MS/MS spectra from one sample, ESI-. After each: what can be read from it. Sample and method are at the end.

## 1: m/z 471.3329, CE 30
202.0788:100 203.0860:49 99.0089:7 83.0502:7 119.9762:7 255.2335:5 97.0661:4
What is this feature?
Unknown. Elutes at 1.1 min.

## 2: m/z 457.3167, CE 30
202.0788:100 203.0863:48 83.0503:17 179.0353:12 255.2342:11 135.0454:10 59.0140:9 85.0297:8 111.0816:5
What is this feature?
No confident match or formula. The spectrum may be mixed. Elutes at 1.1 min.

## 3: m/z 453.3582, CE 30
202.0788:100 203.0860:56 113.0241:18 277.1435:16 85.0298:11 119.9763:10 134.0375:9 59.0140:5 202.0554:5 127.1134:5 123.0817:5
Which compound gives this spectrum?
No annotation. The spectrum may be mixed. Elutes at 1.1 min.

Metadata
Acquired on: Thermo Orbitrap Exploris 120
Run type: pooled QC
This injection: material: Tumor cells; chromatography: HILIC; ACQUITY UPLC BEH Amide (150 x 2.1 mm, 1.7 μm)
Project: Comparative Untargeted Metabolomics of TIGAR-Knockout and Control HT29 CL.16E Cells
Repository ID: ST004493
